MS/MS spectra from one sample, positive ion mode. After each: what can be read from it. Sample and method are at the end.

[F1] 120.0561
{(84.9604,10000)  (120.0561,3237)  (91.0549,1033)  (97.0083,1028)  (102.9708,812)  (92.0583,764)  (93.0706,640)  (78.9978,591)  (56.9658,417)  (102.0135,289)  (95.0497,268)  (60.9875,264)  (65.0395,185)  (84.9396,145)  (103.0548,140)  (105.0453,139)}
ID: Best ion formula, uncertain: C6H6N3+. Much of the strong signal is not assigned to this ion. Eluted at 6.6 min.

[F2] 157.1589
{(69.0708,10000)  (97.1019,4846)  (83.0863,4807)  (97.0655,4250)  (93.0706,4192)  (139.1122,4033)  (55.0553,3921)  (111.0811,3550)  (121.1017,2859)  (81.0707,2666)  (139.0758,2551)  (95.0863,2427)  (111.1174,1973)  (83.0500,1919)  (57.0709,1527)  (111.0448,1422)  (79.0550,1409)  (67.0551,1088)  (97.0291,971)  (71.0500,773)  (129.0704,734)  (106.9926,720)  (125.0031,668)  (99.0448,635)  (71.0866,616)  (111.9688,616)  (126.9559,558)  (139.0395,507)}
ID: Likely formula C10H20O ([M+H]+, ion C10H21O+). Eluted at 6.7 min.
Fragment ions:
- 111.1174 = C8H15+
- 97.1019 = C7H13+
- 95.0863 = C7H11+
- 83.0863 = C6H11+
- 81.0707 = C6H9+
- 71.0866 = C5H11+
- 71.0500 = C4H7O+
- 69.0708 = C5H9+
- 67.0551 = C5H7+
- 57.0709 = C4H9+
- 55.0553 = C4H7+

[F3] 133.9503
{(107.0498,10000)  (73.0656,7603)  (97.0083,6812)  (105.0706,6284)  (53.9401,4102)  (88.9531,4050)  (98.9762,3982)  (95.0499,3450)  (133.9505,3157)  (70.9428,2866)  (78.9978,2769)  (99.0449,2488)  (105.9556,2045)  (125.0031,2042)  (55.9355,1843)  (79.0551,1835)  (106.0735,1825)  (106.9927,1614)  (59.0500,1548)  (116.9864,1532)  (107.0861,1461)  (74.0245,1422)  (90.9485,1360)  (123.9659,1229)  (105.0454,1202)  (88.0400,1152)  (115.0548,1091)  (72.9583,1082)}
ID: Neutral losses: CO to 105.9556. Eluted at 6.7 min.

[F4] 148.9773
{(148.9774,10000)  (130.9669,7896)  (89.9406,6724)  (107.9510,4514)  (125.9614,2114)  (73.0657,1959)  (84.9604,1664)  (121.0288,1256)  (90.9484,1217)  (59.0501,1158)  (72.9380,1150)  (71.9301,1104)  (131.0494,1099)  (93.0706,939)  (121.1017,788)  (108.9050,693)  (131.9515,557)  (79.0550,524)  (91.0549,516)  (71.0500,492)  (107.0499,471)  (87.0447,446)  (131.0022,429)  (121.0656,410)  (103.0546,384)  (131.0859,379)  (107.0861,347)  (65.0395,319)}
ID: Likely iron adduct ion: FeC2H7NO3+. Eluted at 6.7 min.

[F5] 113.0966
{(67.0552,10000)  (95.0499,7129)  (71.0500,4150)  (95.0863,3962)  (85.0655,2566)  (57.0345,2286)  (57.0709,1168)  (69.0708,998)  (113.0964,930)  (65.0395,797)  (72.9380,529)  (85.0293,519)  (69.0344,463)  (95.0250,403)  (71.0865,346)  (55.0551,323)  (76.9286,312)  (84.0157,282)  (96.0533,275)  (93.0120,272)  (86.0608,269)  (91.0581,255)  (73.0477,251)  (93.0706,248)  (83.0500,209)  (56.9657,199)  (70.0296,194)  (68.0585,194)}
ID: Likely formula C7H12O ([M+H]+, ion C7H13O+). Eluted at 6.7 min.
Fragment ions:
- 113.0964 = C7H13O+ (precursor)
- 95.0863 = C7H11+
- 85.0655 = C5H9O+
- 71.0500 = C4H7O+
- 69.0708 = C5H9+
- 69.0344 = C4H5O+
- 67.0552 = C5H7+
- 65.0395 = C5H5+
- 57.0709 = C4H9+
- 57.0345 = C3H5O+
Ranked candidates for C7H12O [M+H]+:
- 4-Heptenal, CCC=CCCC=O 0.08
- 1-Hepten-3-one, C=CC(=O)CCCC 0.04
- 3-ethylpenta-1,4-dien-3-ol, C=CC(O)(C=C)CC 0.04
- 1,6-Heptadien-4-ol, C=CCC(O)CC=C 0.03
- none of these 0.81

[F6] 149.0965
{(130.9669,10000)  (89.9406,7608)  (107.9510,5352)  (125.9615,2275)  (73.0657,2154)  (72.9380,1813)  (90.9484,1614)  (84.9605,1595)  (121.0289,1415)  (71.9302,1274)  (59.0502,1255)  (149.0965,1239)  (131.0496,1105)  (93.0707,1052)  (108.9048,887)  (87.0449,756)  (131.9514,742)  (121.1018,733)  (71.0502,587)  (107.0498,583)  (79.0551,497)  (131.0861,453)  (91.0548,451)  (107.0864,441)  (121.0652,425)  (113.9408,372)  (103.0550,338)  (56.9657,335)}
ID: Best ion formula, uncertain: C10H13O+. Another ion of the same compound would help confirm this. Much of the strong signal is not assigned to this ion. Eluted at 6.7 min.

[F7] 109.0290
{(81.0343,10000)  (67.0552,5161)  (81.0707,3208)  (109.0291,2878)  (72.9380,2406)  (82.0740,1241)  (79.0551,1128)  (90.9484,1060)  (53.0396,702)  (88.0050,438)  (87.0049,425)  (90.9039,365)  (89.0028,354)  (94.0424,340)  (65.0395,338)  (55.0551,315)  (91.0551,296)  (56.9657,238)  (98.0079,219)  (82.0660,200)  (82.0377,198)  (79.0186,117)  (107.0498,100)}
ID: Ion formula C6H5O2+; adduct and structure open. Eluted at 6.7 min.

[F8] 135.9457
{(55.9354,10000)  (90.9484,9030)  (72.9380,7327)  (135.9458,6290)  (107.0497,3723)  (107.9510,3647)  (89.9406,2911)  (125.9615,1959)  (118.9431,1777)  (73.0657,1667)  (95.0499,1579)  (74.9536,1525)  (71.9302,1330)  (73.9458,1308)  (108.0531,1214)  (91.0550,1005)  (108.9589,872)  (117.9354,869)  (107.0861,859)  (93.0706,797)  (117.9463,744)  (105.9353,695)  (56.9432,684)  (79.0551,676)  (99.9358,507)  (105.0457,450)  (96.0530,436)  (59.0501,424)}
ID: Reads as inorganic or metal-containing ion. Eluted at 6.7 min.

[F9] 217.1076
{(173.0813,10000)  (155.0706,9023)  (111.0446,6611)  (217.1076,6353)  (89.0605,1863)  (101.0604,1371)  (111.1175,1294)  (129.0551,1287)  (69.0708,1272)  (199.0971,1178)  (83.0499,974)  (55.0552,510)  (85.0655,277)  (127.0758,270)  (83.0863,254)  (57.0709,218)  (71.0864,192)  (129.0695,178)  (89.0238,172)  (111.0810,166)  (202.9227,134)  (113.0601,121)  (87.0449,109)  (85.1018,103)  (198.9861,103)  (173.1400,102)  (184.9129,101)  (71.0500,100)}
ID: Tentatively Lactone G (AA-DEG), O=C1CCCCC(=O)OCCOCCO1 (C10H16O5, [M+H]+). Eluted at 6.7 min.
Fragment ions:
- 217.1076 = C10H17O5+ (precursor)
- 199.0971 = C10H15O4+
- 173.0813 = C8H13O4+
- 155.0706 = C8H11O3+
- 129.0551 = C6H9O3+
- 111.1175 = C8H15+
- 111.0446 = C6H7O2+
- 101.0604 = C5H9O2+
- 89.0605 = C4H9O2+
- 83.0499 = C5H7O+
- 69.0708 = C5H9+
- 55.0552 = C4H7+
Ranked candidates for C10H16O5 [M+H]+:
- Lactone G (AA-DEG), O=C1CCCCC(=O)OCCOCCO1 0.61
- none of these 0.39

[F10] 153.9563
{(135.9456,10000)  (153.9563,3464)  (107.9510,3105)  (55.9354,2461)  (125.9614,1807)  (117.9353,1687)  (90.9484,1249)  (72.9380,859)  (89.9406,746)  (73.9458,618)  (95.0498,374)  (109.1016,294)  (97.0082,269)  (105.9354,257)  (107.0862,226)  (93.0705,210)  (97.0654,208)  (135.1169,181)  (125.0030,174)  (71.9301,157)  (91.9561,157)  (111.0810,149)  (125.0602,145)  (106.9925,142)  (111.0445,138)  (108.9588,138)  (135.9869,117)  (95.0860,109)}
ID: Reads as inorganic or metal-containing ion. Eluted at 6.7 min.

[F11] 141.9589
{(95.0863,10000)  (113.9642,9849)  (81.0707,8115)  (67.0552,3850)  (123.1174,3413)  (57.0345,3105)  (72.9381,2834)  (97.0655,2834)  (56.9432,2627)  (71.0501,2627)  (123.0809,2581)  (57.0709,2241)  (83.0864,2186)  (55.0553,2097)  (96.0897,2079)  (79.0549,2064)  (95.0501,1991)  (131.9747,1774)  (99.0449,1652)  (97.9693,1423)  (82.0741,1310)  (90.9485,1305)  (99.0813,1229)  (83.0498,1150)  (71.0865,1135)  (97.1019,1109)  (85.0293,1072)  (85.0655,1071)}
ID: Likely iron adduct ion: FeC3H4NO2+. Eluted at 6.7 min.

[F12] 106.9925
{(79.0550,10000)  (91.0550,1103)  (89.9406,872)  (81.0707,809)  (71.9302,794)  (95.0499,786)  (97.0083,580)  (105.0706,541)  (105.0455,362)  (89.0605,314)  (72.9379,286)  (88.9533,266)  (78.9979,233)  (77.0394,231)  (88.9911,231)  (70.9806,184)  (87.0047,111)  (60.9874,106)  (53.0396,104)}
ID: Unassigned. Eluted at 6.7 min.

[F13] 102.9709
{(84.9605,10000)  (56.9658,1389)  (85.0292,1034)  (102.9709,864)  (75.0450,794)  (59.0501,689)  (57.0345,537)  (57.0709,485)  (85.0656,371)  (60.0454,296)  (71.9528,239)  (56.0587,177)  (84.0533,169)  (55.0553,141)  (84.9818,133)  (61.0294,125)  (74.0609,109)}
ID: Neutral losses: H2O to 84.9605, CH2O2 to 56.9658. Eluted at 6.7 min.

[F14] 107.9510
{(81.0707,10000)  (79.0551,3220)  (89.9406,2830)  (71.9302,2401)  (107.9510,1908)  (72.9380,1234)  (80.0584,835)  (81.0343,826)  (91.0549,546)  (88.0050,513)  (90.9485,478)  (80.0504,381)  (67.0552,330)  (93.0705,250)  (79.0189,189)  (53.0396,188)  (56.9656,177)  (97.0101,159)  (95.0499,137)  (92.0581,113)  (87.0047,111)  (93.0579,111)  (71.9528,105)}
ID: Likely iron adduct ion: FeH4O3+. Eluted at 6.7 min.

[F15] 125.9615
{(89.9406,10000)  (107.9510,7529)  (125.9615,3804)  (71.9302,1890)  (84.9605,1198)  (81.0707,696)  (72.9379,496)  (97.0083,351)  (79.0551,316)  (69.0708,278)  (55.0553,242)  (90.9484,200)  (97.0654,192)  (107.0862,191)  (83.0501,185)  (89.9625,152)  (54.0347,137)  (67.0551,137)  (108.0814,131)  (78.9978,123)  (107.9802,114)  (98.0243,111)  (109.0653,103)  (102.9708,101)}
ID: Reads as inorganic or metal-containing ion. Eluted at 6.7 min.

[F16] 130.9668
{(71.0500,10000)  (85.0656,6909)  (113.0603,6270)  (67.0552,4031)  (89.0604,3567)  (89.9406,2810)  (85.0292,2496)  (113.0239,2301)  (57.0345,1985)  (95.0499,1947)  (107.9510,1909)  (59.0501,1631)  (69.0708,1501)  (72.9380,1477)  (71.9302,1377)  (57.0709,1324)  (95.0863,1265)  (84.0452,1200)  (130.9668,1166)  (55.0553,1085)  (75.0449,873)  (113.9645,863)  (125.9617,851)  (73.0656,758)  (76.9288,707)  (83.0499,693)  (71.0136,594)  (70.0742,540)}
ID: Unassigned. Eluted at 6.7 min.

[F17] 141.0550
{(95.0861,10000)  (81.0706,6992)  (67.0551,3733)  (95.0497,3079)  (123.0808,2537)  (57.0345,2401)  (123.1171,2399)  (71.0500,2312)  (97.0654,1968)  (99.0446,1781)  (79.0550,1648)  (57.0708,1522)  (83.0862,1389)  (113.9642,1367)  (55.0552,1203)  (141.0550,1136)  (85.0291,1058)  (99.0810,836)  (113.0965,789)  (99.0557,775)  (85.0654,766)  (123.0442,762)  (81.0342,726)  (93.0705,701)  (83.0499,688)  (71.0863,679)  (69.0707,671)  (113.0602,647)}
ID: Ion formula C7H9O3+; adduct and structure open. Eluted at 6.7 min.
Fragment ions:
- 141.0550 = C7H9O3+ (precursor)
- 123.0442 = C7H7O2+
- 113.0602 = C6H9O2+
- 99.0446 = C5H7O2+
- 97.0654 = C6H9O+
- 95.0497 = C6H7O+
- 85.0654 = C5H9O+
- 85.0291 = C4H5O2+
- 83.0499 = C5H7O+
- 81.0342 = C5H5O+
- 79.0550 = C6H7+
- 71.0500 = C4H7O+
- 69.0707 = C5H9+
- 67.0551 = C5H7+
- 57.0708 = C4H9+
- 57.0345 = C3H5O+
- 55.0552 = C4H7+

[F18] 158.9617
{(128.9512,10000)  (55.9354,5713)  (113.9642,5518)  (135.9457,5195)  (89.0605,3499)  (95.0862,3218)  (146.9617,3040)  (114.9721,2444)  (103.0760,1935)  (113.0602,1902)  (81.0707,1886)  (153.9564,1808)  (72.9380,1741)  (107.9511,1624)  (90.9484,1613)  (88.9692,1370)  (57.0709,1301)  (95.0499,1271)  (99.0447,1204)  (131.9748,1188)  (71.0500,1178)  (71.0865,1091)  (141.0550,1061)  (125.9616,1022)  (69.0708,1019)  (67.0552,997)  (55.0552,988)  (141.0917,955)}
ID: Reads as inorganic or metal-containing ion. Eluted at 6.7 min.

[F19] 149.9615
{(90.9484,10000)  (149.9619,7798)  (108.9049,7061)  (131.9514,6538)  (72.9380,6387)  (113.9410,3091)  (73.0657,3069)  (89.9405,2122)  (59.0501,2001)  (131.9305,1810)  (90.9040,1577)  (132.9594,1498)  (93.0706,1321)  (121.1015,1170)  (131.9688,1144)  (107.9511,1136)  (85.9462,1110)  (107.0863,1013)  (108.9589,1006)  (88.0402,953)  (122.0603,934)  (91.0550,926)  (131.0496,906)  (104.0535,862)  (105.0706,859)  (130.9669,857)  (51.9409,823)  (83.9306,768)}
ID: Likely iron adduct ion: FeC2H6O4+. Eluted at 6.7 min.

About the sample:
Source given for the study: C57BL/6
Instrument: Q-Exactive
Study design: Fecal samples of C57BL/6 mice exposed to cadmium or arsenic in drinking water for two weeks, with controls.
This injection: method: nanoLC Q-Exactive positive DDA
Data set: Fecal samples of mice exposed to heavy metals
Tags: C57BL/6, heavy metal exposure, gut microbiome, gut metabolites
